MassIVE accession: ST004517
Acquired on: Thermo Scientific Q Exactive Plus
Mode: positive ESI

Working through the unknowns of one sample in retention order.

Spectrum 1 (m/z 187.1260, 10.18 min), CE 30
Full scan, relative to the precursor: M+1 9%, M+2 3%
55.055/32,
55.935/39,
59.991/30,
69.001/39,
83.086/231 "C6H11+ (loss of C3H8N2S)",
88.021/1000 "C3H6NS+ (loss of C6H13N)",
105.048/39,
142.068/32,
163.940/29,
187.126/372 "C9H19N2S+ precursor"
Annotation?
Tentatively 3-cyclohexyl-1,1-dimethylthiourea, CN(C)C(=S)NC1CCCCC1 or a related isomer (C9H18N2S, [M+H]+). (p = 0.52).
Candidates for C9H18N2S [M+H]+, with the chance of each: 3-cyclohexyl-1,1-dimethylthiourea, CN(C)C(=S)NC1CCCCC1: 47%; other: 53%

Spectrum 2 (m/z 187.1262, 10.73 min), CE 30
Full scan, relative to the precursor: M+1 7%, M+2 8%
55.055/35,
55.935/44,
59.991/27,
67.880/77,
83.086/232 "C6H11+ (loss of C3H8N2S)",
88.021/1000 "C3H6NS+ (loss of C6H13N)",
105.048/46 "C3H9N2S+ (loss of C6H10)",
142.068/29,
163.940/42,
187.126/364 "C9H19N2S+ precursor"
Annotation?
Tentatively 3-cyclohexyl-1,1-dimethylthiourea, CN(C)C(=S)NC1CCCCC1 or a related isomer (C9H18N2S, [M+H]+). (p = 0.52).
Candidates for C9H18N2S [M+H]+, with the chance of each: 3-cyclohexyl-1,1-dimethylthiourea, CN(C)C(=S)NC1CCCCC1: 46%; other: 54%

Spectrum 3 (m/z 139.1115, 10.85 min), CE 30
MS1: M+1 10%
60.009/98,
66.051/100,
69.034/912 "C4H5O+ (loss of C5H10)",
69.910/126,
70.061/104,
83.049/105 "C5H7O+ (loss of C4H8)",
93.070/117 "C7H9+ (loss of C2H6O)",
139.112/1000 "C9H15O+ precursor"
Which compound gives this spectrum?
Ion C9H15O+, likely [M+H]+ of C9H14O; structure open. (p = 0.86).
Candidates for C9H14O [M+H]+, with the chance of each: Isophorone, CC1=CC(=O)CC(C)(C)C1: 50%; 3,4,5-trimethylcyclohex-2-en-1-one, CC1=CC(=O)CC(C)C1C: 10%; 3,5,6-trimethylcyclohex-2-en-1-one, CC1=CC(=O)C(C)C(C)C1: 8%; other: 32%

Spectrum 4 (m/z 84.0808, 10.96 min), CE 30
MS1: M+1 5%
56.050/540 "C3H6N+ (loss of C2H4)",
67.017/50,
67.055/72 "C5H7+ (loss of NH3)",
67.969/257,
67.973/103,
81.876/46,
84.081/1000 "C5H10N+ precursor"
What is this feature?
Ion C5H10N+, likely [M+H]+ of C5H9N; structure open. (p = 0.70).
Candidates for C5H9N [M+H]+, with the chance of each: Pentanenitrile, CCCCC#N: 31%; 2-ethylidenecyclopropan-1-amine, CC=C1CC1N: 7%; 1,2,3,6-Tetrahydropyridine, C1=CCNCC1: 4%; other: 58%

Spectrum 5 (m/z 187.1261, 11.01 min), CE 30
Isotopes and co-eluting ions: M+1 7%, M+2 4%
55.055/37,
55.935/42,
83.086/241 "C6H11+ (loss of C3H8N2S)",
88.021/1000 "C3H6NS+ (loss of C6H13N)",
105.048/49 "C3H9N2S+ (loss of C6H10)",
113.963/28,
142.068/29,
163.940/39,
181.950/31,
187.126/398 "C9H19N2S+ precursor"
What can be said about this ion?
Tentatively 3-cyclohexyl-1,1-dimethylthiourea, CN(C)C(=S)NC1CCCCC1 or a related isomer (C9H18N2S, [M+H]+). (p = 0.52).
Candidates for C9H18N2S [M+H]+, with the chance of each: 3-cyclohexyl-1,1-dimethylthiourea, CN(C)C(=S)NC1CCCCC1: 47%; other: 53%

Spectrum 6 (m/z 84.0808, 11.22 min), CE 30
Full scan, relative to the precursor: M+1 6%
55.079/46,
56.050/664 "C3H6N+ (loss of C2H4)",
84.081/1000 "C5H10N+ precursor"
What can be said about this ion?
Ion C5H10N+, likely [M+H]+ of C5H9N; structure open. This scan alone may not settle the call. (p = 0.71).
Candidates for C5H9N [M+H]+, with the chance of each: 2-Methylbutyronitrile, CCC(C)C#N: 24%; N-ethylcyclopropen-1-amine, CCNC1=CC1: 3%; other: 73%

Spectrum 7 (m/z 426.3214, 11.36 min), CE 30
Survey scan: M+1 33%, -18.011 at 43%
59.050/1000 "C3H7O+",
60.053/135,
73.029/180 "C3H5O2+",
89.060/260,
101.060/179 "C5H9O2+",
107.086/125 "C8H11+",
110.036/294 "C6H6O2+•",
117.091/312 "C6H13O2+",
355.263/786 "C24H35O2+ (loss of H9NO3)",
373.273/979 "C24H37O3+ (loss of 2 H2O + NH3)"
Best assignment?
[M+NH4]+ of C24H40O5; probably cholic acid, CC(CCC(=O)O)C1CCC2C3C(O)CC4CC(O)CCC4(C)C3CC(O)C12C or a near isomer. (p = 0.76).
Candidates for C24H40O5 [M+NH4]+, with the chance of each: cholic acid, CC(CCC(=O)O)C1CCC2C3C(O)CC4CC(O)CCC4(C)C3CC(O)C12C: 8%; CC(CCC(=O)O)C1C(O)CC2C3C(O)CC4CCCCC4(C)C3CC(O)C21C: 7%; avicholic acid, CC(CCC(=O)O)C1C(O)CC2C3C(O)CC4CC(O)CCC4(C)C3CCC21C: 6%; 1,3,12-Trihydroxycholan-24-oic acid, CC(CCC(=O)O)C1CCC2C3CCC4CC(O)CC(O)C4(C)C3CC(O)C12C: 6%; 3alpha,11beta,12beta-Trihydroxy-5beta-cholan-24-oic Acid, CC(CCC(=O)O)C1CCC2C3CCC4CC(O)CCC4(C)C3C(O)C(O)C12C: 6%; other: 67%

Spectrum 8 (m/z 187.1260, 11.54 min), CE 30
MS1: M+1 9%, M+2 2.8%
55.055/49 "C4H7+ (loss of C5H12N2S)",
55.935/28,
68.057/48,
68.062/39,
83.086/222 "C6H11+ (*C1CCCCC1)",
88.021/1000 "C3H6NS+ (loss of C6H13N)",
105.048/41 "C3H9N2S+ (loss of C6H10)",
119.975/49,
142.068/33,
187.126/415 "C9H19N2S+ precursor"
Identity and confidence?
[M+H]+ of C9H18N2S, probably 3-cyclohexyl-1,1-dimethylthiourea, CN(C)C(=S)NC1CCCCC1. (p = 0.72).
Candidates for C9H18N2S [M+H]+, with the chance of each: 3-cyclohexyl-1,1-dimethylthiourea, CN(C)C(=S)NC1CCCCC1: 72%; other: 28%

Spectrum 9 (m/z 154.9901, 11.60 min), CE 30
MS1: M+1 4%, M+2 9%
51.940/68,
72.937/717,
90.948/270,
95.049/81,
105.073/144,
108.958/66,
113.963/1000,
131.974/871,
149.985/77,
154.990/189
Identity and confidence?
Reads as inorganic or metal-containing ion. (p = 0.80)

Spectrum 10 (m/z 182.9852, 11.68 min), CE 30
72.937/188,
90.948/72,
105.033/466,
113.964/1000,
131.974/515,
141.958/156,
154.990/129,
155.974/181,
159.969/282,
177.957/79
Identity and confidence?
Reads as inorganic or metal-containing ion. (p = 0.80)

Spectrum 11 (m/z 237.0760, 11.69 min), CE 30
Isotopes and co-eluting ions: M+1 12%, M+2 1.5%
79.054/52 "C6H7+ (loss of C6H6O5)",
81.070/80 "C6H9+ (loss of C6H4O5)",
95.085/74,
121.064/50 "C8H9O+ (loss of C4H4O4)",
121.101/40 "C9H13+ (loss of C3O5)",
149.023/628 "C8H5O3+ (loss of C4H8O2)",
193.049/798 "C10H9O4+ (loss of C2H4O)",
201.128/40,
219.137/59,
237.076/1000 "C12H13O5+ precursor"
Best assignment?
Ion C12H13O5+, likely [M+H]+ of C12H12O5; structure open. (p = 0.84).
Candidates, with the chance of each: O=C1OCCOCCOC(=O)c2cccc1c2 as [M+H]+: 13%; O=C1OCCOCCOC(=O)c2ccc1cc2 as [M+H]+: 12%; O=C1OCCOCCOC(=O)c2ccccc21 as [M+H]+: 8%; Bis(2-Hydroxyethyl) terephthalate, O=C(OCCO)c1ccc(C(=O)OCCO)cc1 as [M+H-H2O]+: 6%; other: 61%

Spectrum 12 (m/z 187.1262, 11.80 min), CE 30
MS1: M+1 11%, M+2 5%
55.055/32,
83.086/201 "C6H11+ (*C1CCCCC1)",
88.022/1000 "C3H6NS+ (loss of C6H13N)",
105.048/29,
116.952/33,
118.967/38,
119.975/49,
134.962/32,
142.068/36,
187.126/382 "C9H19N2S+ precursor"
Best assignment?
[M+H]+ of C9H18N2S, probably 3-cyclohexyl-1,1-dimethylthiourea, CN(C)C(=S)NC1CCCCC1. (p = 0.73).
Candidates for C9H18N2S [M+H]+, with the chance of each: 3-cyclohexyl-1,1-dimethylthiourea, CN(C)C(=S)NC1CCCCC1: 73%; other: 27%

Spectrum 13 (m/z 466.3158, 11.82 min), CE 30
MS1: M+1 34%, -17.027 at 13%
73.029/475 "C3H5O2+",
89.060/855,
110.036/982 "C6H6O2+•",
133.086/459,
149.023/415 "C8H5O3+",
193.049/531 "C10H9O4+",
206.057/558 "C11H10O4+•",
353.248/1000 "C24H33O2+ (loss of C2H11NO4)",
371.257/432 "C24H35O3+ (loss of C2H9NO3)",
389.268/434 "C24H37O4+ (loss of C2H7NO2)"
Identity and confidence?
Best ion formula, uncertain: C26H44NO6+. (p = 0.85)

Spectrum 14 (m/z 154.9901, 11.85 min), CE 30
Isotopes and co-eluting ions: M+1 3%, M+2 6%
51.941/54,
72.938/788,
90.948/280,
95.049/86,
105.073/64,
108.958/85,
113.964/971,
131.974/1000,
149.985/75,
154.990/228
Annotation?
Reads as inorganic or metal-containing ion. (p = 0.80)

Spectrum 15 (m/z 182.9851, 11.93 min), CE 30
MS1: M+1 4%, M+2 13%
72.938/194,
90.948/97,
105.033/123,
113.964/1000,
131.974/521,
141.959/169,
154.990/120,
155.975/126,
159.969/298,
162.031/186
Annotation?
Reads as inorganic or metal-containing ion. (p = 0.80)
